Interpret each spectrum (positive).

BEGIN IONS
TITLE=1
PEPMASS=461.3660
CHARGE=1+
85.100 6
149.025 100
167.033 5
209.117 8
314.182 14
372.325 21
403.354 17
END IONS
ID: Composition C29H49O4+; not identified further. A better scan would help confirm this. tR 5.8 min.

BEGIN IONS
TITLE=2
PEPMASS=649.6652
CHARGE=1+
83.083 21
97.098 16
131.082 6 C5H11N2O2+
133.103 8
156.139 9 C9H18NO+
165.128 16 C11H17O+
202.070 15
277.180 24
312.324 100 C20H42NO+
321.318 9
338.282 7
338.340 32 C22H44NO+
363.272 10
486.237 9
547.348 19
598.483 2
END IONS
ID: Ion formula probably C42H85N2O2+. Estimated probability 0.51. tR 5.3 min.

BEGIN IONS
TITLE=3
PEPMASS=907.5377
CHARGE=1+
197.130 4 C8H22O3P+
345.274 4
360.367 10
364.288 7
388.400 11
489.200 7
601.441 9
611.804 25
647.502 100
648.508 4
807.142 7
907.536 19 C49H80O13P+ precursor
END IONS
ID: Ion formula probably C49H80O13P+. Estimated probability 0.53. tR 5.2 min.

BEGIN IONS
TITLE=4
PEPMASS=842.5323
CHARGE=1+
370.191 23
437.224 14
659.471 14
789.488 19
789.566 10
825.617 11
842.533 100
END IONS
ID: A weak lead: PC 38:7;O, C46H78NO9P, [M+Na]+. A better scan would help confirm this. Estimated probability 0.61. tR 5.1 min.

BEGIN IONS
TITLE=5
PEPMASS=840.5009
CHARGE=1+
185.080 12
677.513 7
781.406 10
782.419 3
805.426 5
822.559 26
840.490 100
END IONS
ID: Ion formula probably C46H76KNO8P+. Another ion of the same compound would help confirm this. tR 5.6 min.

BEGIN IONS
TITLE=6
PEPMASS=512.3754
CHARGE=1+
104.107 25 C5H14NO+
327.208 12
512.371 100 C25H55NO7P+ precursor
END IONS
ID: Likely formula C25H54NO7P ([M+H]+, ion C25H55NO7P+). Likely class: Glycerophospholipids. A better scan would help confirm this. Estimated probability 0.88. tR 3.6 min.
Possible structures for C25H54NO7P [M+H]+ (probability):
- 0.30 1-O-(2-methoxyhexadecyl)-glycerol-3-phosphocholine, CCCCCCCCCCCCCCC(COCC(O)COP(=O)([O-])OCC[N+](C)(C)C)OC
- 0.70 other

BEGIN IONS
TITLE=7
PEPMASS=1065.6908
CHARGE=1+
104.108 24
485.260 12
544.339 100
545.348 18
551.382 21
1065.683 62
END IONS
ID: Composition C52H104N2NaO14P2+; not identified further. Much of the strong signal is not assigned to this ion. tR 3.7 min.

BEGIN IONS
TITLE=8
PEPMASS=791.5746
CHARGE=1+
67.054 6 C5H7+
98.983 3
184.075 100 C12H10NO+
606.551 11
609.491 4
650.518 9
651.521 10
719.457 3
743.464 3
744.462 9
778.533 24
779.539 17
780.547 7
781.559 5
791.575 70 C45H80N2O7P+ precursor
END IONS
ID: A weak lead: SM 40:7;O3, C45H79N2O7P, [M+H]+. Estimated probability 0.60. tR 6.1 min.

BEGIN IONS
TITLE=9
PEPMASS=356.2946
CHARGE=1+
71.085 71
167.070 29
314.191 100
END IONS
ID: Composition C22H39NNaO+; not identified further. Another ion of the same compound would help confirm this. tR 4.6 min.

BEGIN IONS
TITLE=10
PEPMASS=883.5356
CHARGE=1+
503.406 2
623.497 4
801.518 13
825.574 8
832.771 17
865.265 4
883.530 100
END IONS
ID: Ion formula probably C45H81NaO13P+. A better scan would help confirm this. tR 5.8 min.

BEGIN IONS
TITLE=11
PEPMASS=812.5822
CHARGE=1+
184.073 13 C5H15NO4P+
331.260 7
343.170 7 C24H23O2+
369.275 8 C18H42O5P+
623.499 11 C34H72O7P+
671.555 100 C43H76O3P+
672.560 23
753.449 8
754.437 16
769.377 3
END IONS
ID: Ion formula probably C45H83NO9P+. Estimated probability 0.69. tR 5.5 min.

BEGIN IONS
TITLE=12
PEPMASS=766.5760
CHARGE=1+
81.071 5 C6H9+
184.075 46 C12H10NO+
623.504 9
624.507 19
625.512 100
626.509 7 C33H73NO7P+
766.573 16 C44H81NO7P+ precursor
END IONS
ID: Ion formula probably C44H81NO7P+. Likely class: Glycerophospholipids. Estimated probability 0.82. tR 6.2 min.

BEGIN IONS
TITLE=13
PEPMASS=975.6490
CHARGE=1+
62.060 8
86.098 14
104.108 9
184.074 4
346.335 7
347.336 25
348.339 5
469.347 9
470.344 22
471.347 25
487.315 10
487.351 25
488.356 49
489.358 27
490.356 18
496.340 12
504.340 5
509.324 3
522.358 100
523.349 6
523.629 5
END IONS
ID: Small ions: 104.108 C5H14NO+, 62.060 C2H8NO+. Formula: undetermined. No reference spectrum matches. tR 3.7 min.

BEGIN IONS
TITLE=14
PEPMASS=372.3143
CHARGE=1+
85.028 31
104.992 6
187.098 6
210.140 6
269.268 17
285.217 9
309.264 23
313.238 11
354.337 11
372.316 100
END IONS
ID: Mass differences fit C3H9N to 313.238. Small ions: 85.028 C4H5O2+. Formula: undetermined. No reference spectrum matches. tR 3.1 min.

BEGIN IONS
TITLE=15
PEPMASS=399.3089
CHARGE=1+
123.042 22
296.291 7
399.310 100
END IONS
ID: Ion formula probably C21H44NaO5+. Another ion of the same compound would help confirm this. Estimated probability 0.58. tR 3.8 min.

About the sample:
MS platform: 6560 Q-TOF LC/MS
Study design: Untargeted LC-HRMS lipidomics platform applied to zebrafish liver tissue.
Run type: pooled QC
Study: Lipidomics of zebrafish liver tissues
Repository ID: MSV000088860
